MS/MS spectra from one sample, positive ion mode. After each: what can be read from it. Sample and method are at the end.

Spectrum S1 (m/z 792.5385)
- top: 523.472 [C33H63O4+]
- mid: 81.070 [C6H9+] 83.085 [C6H11+] 85.101 [C6H13+] 95.086 [C7H11+] 109.101 [C8H13+] 123.116 [C9H15+] 172.097 [C8H14NO3+] 270.072 [C8H17NO7P+] 549.487 [C35H65O4+]
- low: 97.101 112.076 226.184 433.652
-> [M+H]+ of C41H78NO11P; a weak lead is CCCCCCCCCCCCCCCC(=O)OCC(COP(=O)(O)OCCNC(=O)CCC(=O)O)OC(=O)CCCCCCCCCCCCCCC or something close to it. Likely class: Glycerophospholipids. Confidence 0.51. Observed at 1204 s.

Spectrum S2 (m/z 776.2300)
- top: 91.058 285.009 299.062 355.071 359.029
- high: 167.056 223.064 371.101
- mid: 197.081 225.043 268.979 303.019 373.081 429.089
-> Reads as siloxane background ion. Confidence 0.95. Observed at 1248 s.

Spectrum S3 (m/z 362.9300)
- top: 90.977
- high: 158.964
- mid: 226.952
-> Reads as salt cluster ion (C2H9O10SNa6+). Confidence 0.97. Observed at 1285 s.

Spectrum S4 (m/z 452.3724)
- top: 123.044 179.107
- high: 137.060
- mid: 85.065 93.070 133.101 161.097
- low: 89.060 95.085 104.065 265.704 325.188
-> By mass alone: 133.101 C10H13+, 93.070 C7H9+, 85.065 C5H9O+. Formula: undetermined. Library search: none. Observed at 1238 s.

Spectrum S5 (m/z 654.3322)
- top: 637.305 [C33H51O8P2+ (NH3 lost)]
- mid: 83.049 [C5H7O+] 147.117 [C11H15+] 337.023 [C11H15O8P2+] 393.086 [C15H23O8P2+] 581.243 [C29H43O8P2+ (C4H11N lost)]
- low: 260.992 449.150 469.120 525.180 [C25H35O8P2+ (C8H19N lost)]
-> [M+NH4]+ of C33H50O8P2; best candidate, uncertain: CC(C)(C)c1ccc(OP2(=O)OCC3(CO2)COP(=O)(Oc2ccc(C(C)(C)C)cc2C(C)(C)C)OC3)c(C(C)(C)C)c1. Confidence 0.61. Observed at 1181 s.
Chance of each structure for C33H50O8P2 [M+NH4]+: 0.61 CC(C)(C)c1ccc(OP2(=O)OCC3(CO2)COP(=O)(Oc2ccc(C(C)(C)C)cc2C(C)(C)C)OC3)c(C(C)(C)C)c1; 0.39 none of these

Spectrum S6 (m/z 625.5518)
- top: 115.087 [C5H11N2O+]
- high: 351.301 [C21H39N2O2+] 625.553 [precursor]
- mid: 116.071 [C5H10NO2+] 333.289 [C21H37N2O+] 352.285 [C21H38NO3+] 369.312 [C21H41N2O3+] 387.322 [C21H43N2O4+]
- low: 237.221 305.295 309.289 371.325 607.537
-> [M+H]+ of C37H72N2O5; a weak lead is CCCCCCCCCCCCCCCC(=O)OC(CCCCCCCCCCCCC)CC(=O)NC(CCCN)C(=O)O or something close to it. Likely class: Carboxylic acids and derivatives. Confidence 0.52. Observed at 1202 s.
Chance of each structure for C37H72N2O5 [M+H]+: 0.42 CCCCCCCCCCCCCCCC(=O)OC(CCCCCCCCCCCCC)CC(=O)NC(CCCN)C(=O)O; 0.04 CCCCCCCCCCCCCCCC(=O)OC(CCCCCCCC)CCCCCCC(=O)NC(CCCN)C(=O)O; 0.54 none of these

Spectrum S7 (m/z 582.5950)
- top: 282.279 [C18H36NO+]
- high: 281.295 [C18H37N2+] 537.535 [C34H69N2O2+ (C2H7N lost)]
- mid: 299.305 [C18H39N2O+]
-> [M+NH4]+ of C36H72N2O2; a weak lead is N-[2-(hexadecanoylamino)ethyl]octadecanamide, CCCCCCCCCCCCCCCCCC(=O)NCCNC(=O)CCCCCCCCCCCCCCC or something close to it. Confidence 0.65. Observed at 1240 s.
Chance of each structure for C36H72N2O2 [M+NH4]+: 0.65 N-[2-(hexadecanoylamino)ethyl]octadecanamide, CCCCCCCCCCCCCCCCCC(=O)NCCNC(=O)CCCCCCCCCCCCCCC; 0.35 none of these

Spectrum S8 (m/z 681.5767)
- top: 115.087 [C5H11N2O+]
- high: 681.577 [precursor]
- mid: 95.086 [C7H11+] 116.071 [C5H10NO2+] 349.285 [C21H37N2O2+] 367.294 [C21H39N2O3+] 385.305 [C21H41N2O4+]
- low: 98.060 109.101 125.071 141.066 350.267 403.318 663.602
-> [M+H]+ of C40H76N2O6; a weak lead is CCCCCCCCCCCCCC(CC(=O)NC(CCCN)C(=O)O)OC(=O)CC(O)CCCCCCCC1CC1CCCCCC or something close to it. Likely class: Carboxylic acids and derivatives. Confidence 0.51. Observed at 1208 s.
Chance of each structure for C40H76N2O6 [M+H]+: 0.41 CCCCCCCCCCCCCC(CC(=O)NC(CCCN)C(=O)O)OC(=O)CC(O)CCCCCCCC1CC1CCCCCC; 0.22 CCCCCCCCCCCCCC(CC(=O)NC(CCCN)C(=O)O)OC(=O)C(O)CCCCCCCCC1CC1CCCCCC; 0.37 none of these

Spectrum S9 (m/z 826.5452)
- top: 523.472 [C33H63O4+]
- mid: 81.070 [C6H9+] 85.101 [C6H13+] 95.086 [C7H11+] 109.101 [C8H13+] 188.092 [C8H14NO4+] 220.037 [C7H11NO5P+]
- low: 83.086 97.101 122.060 123.117 268.058 286.068 304.078
-> [M+NH4]+ of C41H77O13P; a weak lead is CCCCCCCCCCCCCC(=O)OCC(COP(=O)(O)OCC(COC(=O)CCO)OC(=O)CCC)OC(=O)CCCCCCCCCCCCC or something close to it. Confidence 0.52. Observed at 1157 s.

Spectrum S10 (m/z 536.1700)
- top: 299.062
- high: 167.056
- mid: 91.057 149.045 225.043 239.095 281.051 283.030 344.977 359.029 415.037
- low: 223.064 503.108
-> Reads as siloxane background ion. Confidence 0.95. Observed at 1276 s.

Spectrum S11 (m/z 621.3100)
- top: 621.310 [precursor]
- high: 565.248 [C29H43O7P2+ (C4H8 lost)]
- mid: 83.049 [C5H7O+] 147.117 [C11H15+] 433.154 [C19H31O7P2+ (C14H20 lost)]
- low: 175.015 [C6H8O4P+] 223.053 [C11H12O3P+] 227.047 [C10H12O4P+] 253.135 351.181 406.748 509.186 [C25H35O7P2+ (C8H16 lost)]
-> Best ion formula, uncertain: C33H51O7P2+. This spectrum alone may not be enough to confirm it. Confidence 0.57. Observed at 1147 s.

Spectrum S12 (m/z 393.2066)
- top: 116.053 [C5H10NS+] 172.115 [C9H18NS+]
- high: 204.088 [C9H18NS2+ (C9H19NOS lost)]
- low: 89.042 184.889
-> Likely formula C18H36N2OS3 ([M+H]+, ion C18H37N2OS3+). Confidence 0.76. Observed at 1165 s.
Chance of each structure for C18H36N2OS3 [M+H]+: 0.10 CCCCN(CCCC)C(=O)SSC(=S)N(CCCC)CCCC (in silico); 0.05 CCCCN(CCCC)C(=S)S(=O)C(=S)N(CCCC)CCCC (in silico); 0.85 none of these

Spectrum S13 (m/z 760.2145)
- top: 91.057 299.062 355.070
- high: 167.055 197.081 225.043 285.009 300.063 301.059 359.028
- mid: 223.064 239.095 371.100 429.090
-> Reads as siloxane background ion. Confidence 0.95. Observed at 1289 s.

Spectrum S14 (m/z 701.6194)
- top: 384.326 [C26H42NO+] 401.353 [C26H45N2O+]
- high: 105.070 [C8H9+] 117.070 [C9H9+] 131.086 [C10H11+] 665.599 [C44H77N2O2+ (2 H2O lost)]
- mid: 145.101 [C11H13+] 355.299 [C25H39O+]
- low: 81.070 143.086 [C11H11+] 173.133 201.164 367.300 662.337
-> [M+H]+ of C44H80N2O4; a weak lead is CCCCCCC(O)CCCCCCCCCCC(=O)NCc1cccc(CNC(=O)CCCCCCCCCCC(O)CCCCCC)c1 or something close to it. Confidence 0.53. Observed at 1205 s.
Chance of each structure for C44H80N2O4 [M+H]+: 0.53 CCCCCCC(O)CCCCCCCCCCC(=O)NCc1cccc(CNC(=O)CCCCCCCCCCC(O)CCCCCC)c1; 0.47 none of these

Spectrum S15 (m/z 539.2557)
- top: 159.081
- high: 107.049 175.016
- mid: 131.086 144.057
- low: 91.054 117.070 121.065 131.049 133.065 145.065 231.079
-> By mass alone: 131.086 C10H11+, 107.049 C7H7O+. Candidate ion formulas, none certain: C31H40O6P+ 0.33. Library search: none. Observed at 1155 s.

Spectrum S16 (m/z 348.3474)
- top: 89.060
- high: 107.070 [C4H11O3+] 163.133 [C8H19O3+ (C12H27N lost)] 331.320 [C20H43O3+ (NH3 lost)]
- mid: 85.101 [C6H13+] 101.096 [C6H13O+] 145.122 [C8H17O2+]
- low: 117.138 138.906 275.723
-> [M+NH4]+ of C20H42O3; a weak lead is 1-[2-(2-butoxyethoxy)ethoxy]dodecane, CCCCCCCCCCCCOCCOCCOCCCC or something close to it. Confidence 0.50. Observed at 1200 s.
Chance of each structure for C20H42O3 [M+NH4]+: 0.44 1-[2-(2-butoxyethoxy)ethoxy]dodecane, CCCCCCCCCCCCOCCOCCOCCCC; 0.56 none of these

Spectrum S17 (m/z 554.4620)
- top: 89.060 133.086
- mid: 85.101 [C6H13+] 91.058 177.112 223.064 327.201 [C14H31O8+] 355.071 537.436 [C29H61O8+ (NH3 lost)]
- low: 83.086 97.101 225.044 285.010 299.062
-> [M+NH4]+ of C29H60O8; a weak lead is CCCCCCCCCCCCCCCOCCOCCOCCOCCOCCOCCOCCO or something close to it. Likely class: Organooxygen compounds. Confidence 0.51. Observed at 1150 s.
Chance of each structure for C29H60O8 [M+NH4]+: 0.42 CCCCCCCCCCCCCCCOCCOCCOCCOCCOCCOCCOCCO; 0.58 none of these

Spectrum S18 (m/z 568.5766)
- top: 282.279 [C18H36NO+]
- high: 281.295 [C18H37N2+] 537.536 [C34H69N2O2+ (CH5N lost)]
- mid: 299.306 [C18H39N2O+] 439.202
- low: 383.143
-> [M+NH4]+ of C35H70N2O2; a weak lead is N-[2-(hexadecanoylamino)ethyl]heptadecanamide, CCCCCCCCCCCCCCCCC(=O)NCCNC(=O)CCCCCCCCCCCCCCC or something close to it. Confidence 0.59. Observed at 1241 s.
Chance of each structure for C35H70N2O2 [M+NH4]+: 0.59 N-[2-(hexadecanoylamino)ethyl]heptadecanamide, CCCCCCCCCCCCCCCCC(=O)NCCNC(=O)CCCCCCCCCCCCCCC; 0.41 none of these

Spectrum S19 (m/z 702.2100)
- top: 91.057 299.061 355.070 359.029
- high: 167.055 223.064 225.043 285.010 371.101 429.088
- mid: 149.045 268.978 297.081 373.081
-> Reads as siloxane background ion. Confidence 0.95. Observed at 1223 s.

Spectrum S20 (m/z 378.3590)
- top: 89.060 151.097 [C6H15O4+]
- mid: 85.101 [C6H13+] 133.086 184.889 361.330 [C21H45O4+ (NH3 lost)]
- low: 97.101 107.070 [C4H11O3+] 242.848 337.182
-> [M+NH4]+ of C21H44O4; a weak lead is 2-[2-(2-pentadecoxyethoxy)ethoxy]ethanol, CCCCCCCCCCCCCCCOCCOCCOCCO or something close to it. Likely class: Organooxygen compounds. Confidence 0.66. Observed at 1154 s.
Chance of each structure for C21H44O4 [M+NH4]+: 0.66 2-[2-(2-pentadecoxyethoxy)ethoxy]ethanol, CCCCCCCCCCCCCCCOCCOCCOCCO; 0.34 none of these

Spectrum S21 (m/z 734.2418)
- top: 221.056 [C10H9N2O4+] 245.056 [C12H9N2O4+]
- high: 178.050 [C9H8NO3+] 208.061 [C10H10NO4+] 235.071 [C11H11N2O4+]
- mid: 193.050 [C10H9O4+] 203.045 [C10H7N2O3+] 209.068 210.076 [C10H12NO4+] 231.040 [C11H7N2O4+] 263.066 [C12H11N2O5+] 277.081 305.077 413.146
-> Likely formula C34H32N6O12 ([M+NH4]+, ion C34H36N7O12+). Confidence 0.86. Observed at 1193 s.
Chance of each structure for C34H32N6O12 [M+NH4]+: 0.11 COC(=O)c1ccc(C(=O)OC)c(N=NC(C(C)=O)C(=O)Nc2ccc(NC(=O)C(N=Nc3cc(C(=O)OC)ccc3C(=O)OC)C(C)=O)cc2)c1; 0.04 COC(=O)c1cc(N=NC(C(C)=O)C(=O)Nc2ccc(NC(=O)C(N=Nc3cc(C(=O)OC)cc(C(=O)OC)c3)C(C)=O)cc2)cc(C(=O)OC)c1 (in silico); 0.85 none of these

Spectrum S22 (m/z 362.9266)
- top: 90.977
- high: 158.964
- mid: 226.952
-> Reads as salt cluster ion (C5H5O10Na6+). Confidence 0.94. Observed at 1264 s.

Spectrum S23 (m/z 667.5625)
- top: 115.087 [C5H11N2O+]
- high: 667.563 [precursor]
- mid: 116.071 [C5H10NO2+] 141.066 [C6H9N2O2+] 349.284 [C21H37N2O2+] 367.296 [C21H39N2O3+] 385.306 [C21H41N2O4+]
- low: 109.101 133.097 159.077 350.271 368.277 631.540 649.551
-> Best ion formula, uncertain: C39H75N2O6+. This spectrum alone may not be enough to confirm it. Confidence 0.51. Observed at 1183 s.

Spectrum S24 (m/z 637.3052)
- top: 637.305 [precursor]
- mid: 83.049 [C5H7O+] 147.117 [C11H15+] 449.149 [C19H31O8P2+ (C14H20 lost)] 581.243 [C29H43O8P2+ (C4H8 lost)]
- low: 213.068 [C10H14O3P+] 215.143 [C15H19O+] 227.047 [C10H12O4P+] 239.047 [C11H12O4P+] 271.205 [C19H27O+] 337.024 [C11H15O8P2+] 393.086 [C15H23O8P2+] 496.442 525.179 [C25H35O8P2+ (C8H16 lost)]
-> Likely formula C33H50O8P2 ([M+H]+, ion C33H51O8P2+). Confidence 0.75. Observed at 1181 s.
Chance of each structure for C33H50O8P2 [M+H]+: 0.43 CC(C)(C)c1ccc(OP2(=O)OCC3(CO2)COP(=O)(Oc2ccc(C(C)(C)C)cc2C(C)(C)C)OC3)c(C(C)(C)C)c1; 0.57 none of these

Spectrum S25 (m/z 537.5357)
- top: 282.279 [C18H36NO+]
- high: 281.295 [C18H37N2+]
- mid: 299.306 [C18H39N2O+] 537.536 [precursor]
-> [M+H]+ of C34H68N2O2; a weak lead is N-[2-(hexadecanoylamino)ethyl]hexadecanamide, CCCCCCCCCCCCCCCC(=O)NCCNC(=O)CCCCCCCCCCCCCCC or something close to it. Likely class: Fatty Acyls. Confidence 0.58. Observed at 1240 s.
Chance of each structure for C34H68N2O2 [M+H]+: 0.58 N-[2-(hexadecanoylamino)ethyl]hexadecanamide, CCCCCCCCCCCCCCCC(=O)NCCNC(=O)CCCCCCCCCCCCCCC; 0.04 2-hexyl-N-[2-(2-hexyldecanoylamino)ethyl]decanamide, CCCCCCCCC(CCCCCC)C(=O)NCCNC(=O)C(CCCCCC)CCCCCCCC; 0.38 none of these

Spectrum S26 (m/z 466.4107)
- top: 89.060
- high: 133.086 449.384 [C25H53O6+ (NH3 lost)]
- mid: 85.101 [C6H13+] 151.097 [C6H15O4+] 177.112 239.149 [C10H23O6+]
- low: 83.086 97.101 107.070 111.117 255.232 425.303
-> [M+NH4]+ of C25H52O6; a weak lead is CCCCCCCCCCCCCCCOCCOCCOCCOCCOCCO or something close to it. Likely class: Organooxygen compounds. Confidence 0.54. Observed at 1152 s.
Chance of each structure for C25H52O6 [M+NH4]+: 0.54 CCCCCCCCCCCCCCCOCCOCCOCCOCCOCCO; 0.46 none of these

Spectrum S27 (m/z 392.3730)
- top: 89.060 151.097 [C6H15O4+]
- high: 133.086
- mid: 85.101 [C6H13+] 184.889 375.347 [C22H47O4+ (NH3 lost)]
- low: 77.907 107.070 111.072 137.000 149.023 150.027 234.994 346.788
-> Likely 2-[2-(2-hexadecoxyethoxy)ethoxy]ethanol, CCCCCCCCCCCCCCCCOCCOCCOCCO or a close isomer (C22H46O4, [M+NH4]+). Likely class: Organooxygen compounds. Confidence 0.71. Observed at 1181 s.
Chance of each structure for C22H46O4 [M+NH4]+: 0.71 2-[2-(2-hexadecoxyethoxy)ethoxy]ethanol, CCCCCCCCCCCCCCCCOCCOCCOCCO; 0.29 none of these

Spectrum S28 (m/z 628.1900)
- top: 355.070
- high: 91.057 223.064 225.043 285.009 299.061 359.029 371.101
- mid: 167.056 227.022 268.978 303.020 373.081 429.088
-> Reads as siloxane background ion. Confidence 0.95. Observed at 1192 s.

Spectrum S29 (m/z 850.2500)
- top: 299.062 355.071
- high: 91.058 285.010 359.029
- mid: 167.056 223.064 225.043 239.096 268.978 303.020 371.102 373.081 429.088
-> Reads as siloxane background ion. Confidence 0.95. Observed at 1273 s.

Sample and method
Organism: Serratia plymuthica
Instrument: Q-Exactive
Preparation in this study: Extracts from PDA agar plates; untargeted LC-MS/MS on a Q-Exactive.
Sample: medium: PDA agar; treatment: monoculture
Study: Fusarium - Serratia Interaction
